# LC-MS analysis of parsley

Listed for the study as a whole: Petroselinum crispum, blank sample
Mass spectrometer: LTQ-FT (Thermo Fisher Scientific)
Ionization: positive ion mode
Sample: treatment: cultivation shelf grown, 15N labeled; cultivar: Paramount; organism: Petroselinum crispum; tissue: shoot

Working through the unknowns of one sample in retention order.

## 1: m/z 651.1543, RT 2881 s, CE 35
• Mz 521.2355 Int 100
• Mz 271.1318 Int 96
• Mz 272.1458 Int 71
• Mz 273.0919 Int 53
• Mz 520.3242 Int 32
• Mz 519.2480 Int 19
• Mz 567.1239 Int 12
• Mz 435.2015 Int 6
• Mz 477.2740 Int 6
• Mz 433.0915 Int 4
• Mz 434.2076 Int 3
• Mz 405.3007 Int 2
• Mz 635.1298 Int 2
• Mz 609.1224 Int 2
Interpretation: Ion formula probably C29H31O17+. This scan alone may not settle the call. Some main peaks are unassigned, so the spectrum may be mixed.

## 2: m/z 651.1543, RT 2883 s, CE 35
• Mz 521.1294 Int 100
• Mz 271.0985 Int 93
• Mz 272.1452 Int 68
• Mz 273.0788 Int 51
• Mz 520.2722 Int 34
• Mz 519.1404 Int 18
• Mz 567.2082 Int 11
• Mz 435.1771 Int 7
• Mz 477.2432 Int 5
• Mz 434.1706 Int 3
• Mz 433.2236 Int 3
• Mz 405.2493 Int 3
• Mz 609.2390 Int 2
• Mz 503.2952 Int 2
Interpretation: Ion formula probably C29H31O17+. This scan alone may not settle the call.

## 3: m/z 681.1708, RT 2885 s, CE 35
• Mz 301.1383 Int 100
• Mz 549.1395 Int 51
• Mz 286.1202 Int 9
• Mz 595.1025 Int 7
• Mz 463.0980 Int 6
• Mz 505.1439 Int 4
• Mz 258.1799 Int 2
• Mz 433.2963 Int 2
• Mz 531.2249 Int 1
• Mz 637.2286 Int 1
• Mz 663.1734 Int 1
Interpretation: Ranked ion formulas (unconfirmed): C36H29N2O12+ 0.39. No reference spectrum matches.

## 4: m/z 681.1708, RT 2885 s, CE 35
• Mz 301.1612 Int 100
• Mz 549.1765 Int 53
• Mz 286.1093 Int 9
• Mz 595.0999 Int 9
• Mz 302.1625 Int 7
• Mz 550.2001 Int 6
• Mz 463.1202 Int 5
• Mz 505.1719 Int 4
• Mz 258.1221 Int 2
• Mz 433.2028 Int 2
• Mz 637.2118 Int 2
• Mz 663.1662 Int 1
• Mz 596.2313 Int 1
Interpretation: Ranked ion formulas (unconfirmed): C36H29N2O12+ 0.29. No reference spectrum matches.

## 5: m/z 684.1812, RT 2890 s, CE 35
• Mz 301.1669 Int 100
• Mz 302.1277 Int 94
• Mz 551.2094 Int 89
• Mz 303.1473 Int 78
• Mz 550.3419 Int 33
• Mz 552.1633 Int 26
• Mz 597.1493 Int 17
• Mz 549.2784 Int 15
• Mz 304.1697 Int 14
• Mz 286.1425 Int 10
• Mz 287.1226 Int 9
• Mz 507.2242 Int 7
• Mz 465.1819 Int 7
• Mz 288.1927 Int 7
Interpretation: Formula: undetermined. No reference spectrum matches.

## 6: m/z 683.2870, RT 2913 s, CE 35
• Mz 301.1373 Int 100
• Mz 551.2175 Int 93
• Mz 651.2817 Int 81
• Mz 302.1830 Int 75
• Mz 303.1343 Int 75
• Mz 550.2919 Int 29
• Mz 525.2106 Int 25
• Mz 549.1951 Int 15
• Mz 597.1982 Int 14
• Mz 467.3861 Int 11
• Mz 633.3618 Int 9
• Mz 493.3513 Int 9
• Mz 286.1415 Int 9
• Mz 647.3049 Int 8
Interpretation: Ranked ion formulas (unconfirmed): C36H42F3N4O4S+ 0.22. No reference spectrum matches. The spectrum may be mixed.

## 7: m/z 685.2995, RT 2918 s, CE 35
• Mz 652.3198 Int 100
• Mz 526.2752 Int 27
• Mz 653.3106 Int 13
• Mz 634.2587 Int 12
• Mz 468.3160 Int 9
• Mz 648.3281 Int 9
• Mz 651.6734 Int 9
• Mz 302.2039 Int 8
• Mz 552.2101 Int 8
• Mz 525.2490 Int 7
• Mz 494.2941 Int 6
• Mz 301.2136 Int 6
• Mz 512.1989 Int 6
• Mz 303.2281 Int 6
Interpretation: Ranked ion formulas (unconfirmed): C32H49N2O12S+ 0.10. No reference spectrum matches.

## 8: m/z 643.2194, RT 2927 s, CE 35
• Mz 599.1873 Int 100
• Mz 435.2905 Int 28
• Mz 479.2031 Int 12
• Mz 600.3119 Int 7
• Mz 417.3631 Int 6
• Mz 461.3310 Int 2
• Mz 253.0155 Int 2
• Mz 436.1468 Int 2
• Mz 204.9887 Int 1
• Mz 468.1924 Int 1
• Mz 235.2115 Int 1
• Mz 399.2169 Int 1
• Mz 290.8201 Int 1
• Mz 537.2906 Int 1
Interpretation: Formula: undetermined. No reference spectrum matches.

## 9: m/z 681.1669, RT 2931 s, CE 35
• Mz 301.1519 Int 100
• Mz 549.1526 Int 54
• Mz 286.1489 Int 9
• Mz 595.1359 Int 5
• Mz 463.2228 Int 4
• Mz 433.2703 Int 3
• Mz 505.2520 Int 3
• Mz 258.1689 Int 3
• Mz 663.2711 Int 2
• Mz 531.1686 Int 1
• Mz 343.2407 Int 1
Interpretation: Ion formula probably C30H33O18+. This scan alone may not settle the call.

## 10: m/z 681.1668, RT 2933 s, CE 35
• Mz 301.1643 Int 100 = C15H25O6+
• Mz 549.1248 Int 54 = C25H25O14+
• Mz 286.1208 Int 10
• Mz 595.1335 Int 4
• Mz 433.1924 Int 4
• Mz 463.1697 Int 3
• Mz 505.2225 Int 3
• Mz 258.0381 Int 2
• Mz 663.2446 Int 2
• Mz 531.1734 Int 1
Interpretation: Ion formula probably C30H33O18+. This scan alone may not settle the call.
Chance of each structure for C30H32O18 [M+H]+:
Chrysoeriol 7-O-(6''-malonyl-apiosyl-glucoside), COc1cc(-c2cc(=O)c3c(O)cc(OC4OC(COC(=O)CC(=O)O)C(O)C(O)C4OC4OCC(O)(CO)C4O)cc3o2)ccc1O (11%)
COC(=O)C1OC(OC2C(Oc3cc(O)c4c(=O)cc(-c5ccc(OC)c(O)c5)oc4c3)OC(C(=O)OC)C(O)C2O)C(O)C(O)C1O (3%)
other (86%)

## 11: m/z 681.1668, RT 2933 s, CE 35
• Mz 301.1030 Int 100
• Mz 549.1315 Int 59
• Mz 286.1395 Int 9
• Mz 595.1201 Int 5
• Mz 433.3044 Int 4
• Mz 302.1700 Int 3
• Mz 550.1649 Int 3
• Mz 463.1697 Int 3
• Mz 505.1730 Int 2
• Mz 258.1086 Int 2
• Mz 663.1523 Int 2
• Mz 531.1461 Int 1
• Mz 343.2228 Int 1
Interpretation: Ion formula probably C30H33O18+. This scan alone may not settle the call.

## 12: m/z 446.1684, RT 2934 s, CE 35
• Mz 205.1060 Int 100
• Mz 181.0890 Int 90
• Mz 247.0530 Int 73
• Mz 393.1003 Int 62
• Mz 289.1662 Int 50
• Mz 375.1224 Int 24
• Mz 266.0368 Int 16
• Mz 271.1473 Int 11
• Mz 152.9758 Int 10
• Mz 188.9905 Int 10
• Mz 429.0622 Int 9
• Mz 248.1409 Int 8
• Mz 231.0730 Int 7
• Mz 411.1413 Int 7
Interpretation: Formula: undetermined. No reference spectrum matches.

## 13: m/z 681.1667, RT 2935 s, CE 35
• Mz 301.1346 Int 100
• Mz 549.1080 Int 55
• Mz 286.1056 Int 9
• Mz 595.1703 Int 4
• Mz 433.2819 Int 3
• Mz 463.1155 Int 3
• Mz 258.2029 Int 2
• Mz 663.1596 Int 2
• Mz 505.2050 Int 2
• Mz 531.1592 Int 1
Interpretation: Ion formula probably C30H33O18+. This scan alone may not settle the call. Some main peaks are unassigned, so the spectrum may be mixed.

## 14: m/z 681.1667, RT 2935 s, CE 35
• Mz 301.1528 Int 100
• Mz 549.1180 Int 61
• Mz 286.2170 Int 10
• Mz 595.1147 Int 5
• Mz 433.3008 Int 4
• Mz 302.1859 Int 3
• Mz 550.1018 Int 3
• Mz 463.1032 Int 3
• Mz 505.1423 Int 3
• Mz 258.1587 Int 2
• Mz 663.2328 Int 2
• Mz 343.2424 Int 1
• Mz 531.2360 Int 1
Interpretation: Ion formula probably C30H33O18+. This scan alone may not settle the call. Some main peaks are unassigned, so the spectrum may be mixed.

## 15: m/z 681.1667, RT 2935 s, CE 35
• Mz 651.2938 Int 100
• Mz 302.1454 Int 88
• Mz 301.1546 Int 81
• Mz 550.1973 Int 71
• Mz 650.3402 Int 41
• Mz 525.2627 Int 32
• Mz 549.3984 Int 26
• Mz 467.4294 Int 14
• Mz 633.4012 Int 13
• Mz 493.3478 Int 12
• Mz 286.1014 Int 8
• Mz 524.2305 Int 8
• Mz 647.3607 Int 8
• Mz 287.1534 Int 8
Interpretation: Ion formula probably C30H33O18+. This scan alone may not settle the call. Some main peaks are unassigned, so the spectrum may be mixed.

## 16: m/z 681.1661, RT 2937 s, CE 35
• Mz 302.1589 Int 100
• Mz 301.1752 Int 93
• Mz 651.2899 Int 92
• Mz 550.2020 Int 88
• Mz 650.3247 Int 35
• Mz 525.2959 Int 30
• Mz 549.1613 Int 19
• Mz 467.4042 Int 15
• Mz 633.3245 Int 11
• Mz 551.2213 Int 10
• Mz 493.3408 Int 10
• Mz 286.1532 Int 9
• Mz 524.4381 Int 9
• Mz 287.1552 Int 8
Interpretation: Ion formula probably C30H33O18+. This scan alone may not settle the call. Some main peaks are unassigned, so the spectrum may be mixed.

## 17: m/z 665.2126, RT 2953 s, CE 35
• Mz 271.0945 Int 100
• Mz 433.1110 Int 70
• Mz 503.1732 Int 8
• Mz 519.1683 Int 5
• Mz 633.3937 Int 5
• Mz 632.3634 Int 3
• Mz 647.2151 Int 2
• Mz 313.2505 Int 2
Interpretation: Ranked ion formulas (unconfirmed): C33H39NaO11P+ 0.09. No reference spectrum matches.

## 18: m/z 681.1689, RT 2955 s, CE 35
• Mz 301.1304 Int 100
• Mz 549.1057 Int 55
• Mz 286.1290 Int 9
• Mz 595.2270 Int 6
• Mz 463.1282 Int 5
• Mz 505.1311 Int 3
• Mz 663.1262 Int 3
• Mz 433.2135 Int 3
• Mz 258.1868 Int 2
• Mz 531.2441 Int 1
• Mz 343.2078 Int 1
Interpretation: Ion formula probably C30H33O18+. This scan alone may not settle the call.

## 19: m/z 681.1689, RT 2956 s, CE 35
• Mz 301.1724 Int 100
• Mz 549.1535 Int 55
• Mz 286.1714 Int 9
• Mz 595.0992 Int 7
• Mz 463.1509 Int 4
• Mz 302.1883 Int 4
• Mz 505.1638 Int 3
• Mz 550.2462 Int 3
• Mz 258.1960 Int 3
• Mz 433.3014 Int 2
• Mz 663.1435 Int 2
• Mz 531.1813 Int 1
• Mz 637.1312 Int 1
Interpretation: Ion formula probably C30H33O18+. This scan alone may not settle the call. Some main peaks are unassigned, so the spectrum may be mixed.

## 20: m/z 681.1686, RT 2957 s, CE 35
• Mz 301.1223 Int 100 = C21H17O2+
• Mz 549.1559 Int 54
• Mz 286.1654 Int 9
• Mz 595.2010 Int 6
• Mz 463.2066 Int 5
• Mz 505.2130 Int 3
• Mz 258.1842 Int 3
• Mz 433.2713 Int 2
• Mz 663.3074 Int 2
• Mz 531.2658 Int 2
Interpretation: Ion C30H33O18+, likely [M+H]+ of C30H32O18; structure open. This scan alone may not settle the call.
Chance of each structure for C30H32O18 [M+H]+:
Chrysoeriol 7-O-(6''-malonyl-apiosyl-glucoside), COc1cc(-c2cc(=O)c3c(O)cc(OC4OC(COC(=O)CC(=O)O)C(O)C(O)C4OC4OCC(O)(CO)C4O)cc3o2)ccc1O (10%)
other (90%)

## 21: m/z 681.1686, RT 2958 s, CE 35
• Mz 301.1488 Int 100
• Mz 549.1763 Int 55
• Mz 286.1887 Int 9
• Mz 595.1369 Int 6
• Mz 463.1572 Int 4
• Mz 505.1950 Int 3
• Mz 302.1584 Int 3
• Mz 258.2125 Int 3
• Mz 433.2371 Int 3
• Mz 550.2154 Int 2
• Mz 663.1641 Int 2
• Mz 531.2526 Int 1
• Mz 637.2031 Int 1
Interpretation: Ion formula probably C30H33O18+. This scan alone may not settle the call.

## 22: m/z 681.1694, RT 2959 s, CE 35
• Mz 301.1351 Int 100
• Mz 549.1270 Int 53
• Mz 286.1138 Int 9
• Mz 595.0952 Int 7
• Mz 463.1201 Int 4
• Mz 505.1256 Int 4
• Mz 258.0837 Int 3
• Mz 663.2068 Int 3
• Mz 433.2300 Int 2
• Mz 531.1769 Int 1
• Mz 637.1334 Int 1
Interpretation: Ion formula probably C30H33O18+. This scan alone may not settle the call. Some main peaks are unassigned, so the spectrum may be mixed.

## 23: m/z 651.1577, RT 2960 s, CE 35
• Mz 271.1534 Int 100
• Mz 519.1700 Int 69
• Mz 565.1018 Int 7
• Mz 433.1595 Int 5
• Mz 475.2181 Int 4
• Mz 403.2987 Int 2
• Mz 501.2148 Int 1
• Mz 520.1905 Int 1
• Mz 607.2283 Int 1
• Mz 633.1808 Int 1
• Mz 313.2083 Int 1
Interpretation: Ranked ion formulas (unconfirmed): C24H38NaO15P2+ 0.44. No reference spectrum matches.

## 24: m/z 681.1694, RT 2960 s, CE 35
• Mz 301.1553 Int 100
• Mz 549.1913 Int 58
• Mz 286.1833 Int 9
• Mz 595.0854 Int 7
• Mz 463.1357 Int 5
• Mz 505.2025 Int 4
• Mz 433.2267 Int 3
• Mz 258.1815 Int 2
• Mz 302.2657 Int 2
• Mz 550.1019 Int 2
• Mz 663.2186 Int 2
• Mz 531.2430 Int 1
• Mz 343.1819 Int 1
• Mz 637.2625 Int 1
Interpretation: Ion formula probably C30H33O18+. This scan alone may not settle the call. Some main peaks are unassigned, so the spectrum may be mixed.

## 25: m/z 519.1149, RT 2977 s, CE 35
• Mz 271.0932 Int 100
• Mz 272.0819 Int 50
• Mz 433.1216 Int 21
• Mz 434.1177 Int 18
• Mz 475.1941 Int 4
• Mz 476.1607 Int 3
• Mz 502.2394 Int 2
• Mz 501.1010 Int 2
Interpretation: Ranked ion formulas (unconfirmed): C20H24N4NaO9S+ 0.09; C26H23N4O4S2+ 0.08. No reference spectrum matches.

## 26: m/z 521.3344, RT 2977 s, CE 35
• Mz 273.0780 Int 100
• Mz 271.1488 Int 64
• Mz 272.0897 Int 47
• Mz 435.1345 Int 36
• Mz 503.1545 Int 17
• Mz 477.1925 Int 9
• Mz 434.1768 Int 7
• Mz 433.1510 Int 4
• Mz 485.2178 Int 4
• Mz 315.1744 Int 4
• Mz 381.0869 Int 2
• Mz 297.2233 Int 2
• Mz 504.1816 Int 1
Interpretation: Ranked ion formulas (unconfirmed): C25H50N2O7P+ 0.23. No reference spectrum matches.

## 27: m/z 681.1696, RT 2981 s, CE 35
• Mz 301.1599 Int 100 = C22H21O+
• Mz 549.2327 Int 50
• Mz 286.1266 Int 9
• Mz 595.1082 Int 6 = C29H23O14+ (loss of CH10O4)
• Mz 463.1237 Int 5 = C22H23O11+
• Mz 505.1716 Int 3
• Mz 663.2691 Int 3
• Mz 258.0800 Int 2
• Mz 433.1489 Int 2
• Mz 531.2231 Int 1
Interpretation: Ion formula probably C30H33O18+. This scan alone may not settle the call.

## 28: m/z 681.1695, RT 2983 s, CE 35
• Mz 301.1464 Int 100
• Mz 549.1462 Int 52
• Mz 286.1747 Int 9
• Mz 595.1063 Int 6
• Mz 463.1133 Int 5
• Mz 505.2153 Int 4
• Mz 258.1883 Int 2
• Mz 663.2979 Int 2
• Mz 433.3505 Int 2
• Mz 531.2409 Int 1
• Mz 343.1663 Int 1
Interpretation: Ion formula probably C30H33O18+. This scan alone may not settle the call.

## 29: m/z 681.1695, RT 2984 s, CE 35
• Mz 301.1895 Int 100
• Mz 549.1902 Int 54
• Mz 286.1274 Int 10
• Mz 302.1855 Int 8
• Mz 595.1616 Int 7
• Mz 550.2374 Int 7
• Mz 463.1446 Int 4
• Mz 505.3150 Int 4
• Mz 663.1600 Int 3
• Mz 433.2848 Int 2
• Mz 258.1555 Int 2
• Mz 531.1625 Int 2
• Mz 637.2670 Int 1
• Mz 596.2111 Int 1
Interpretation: Ion formula probably C30H33O18+. This scan alone may not settle the call. Some main peaks are unassigned, so the spectrum may be mixed.
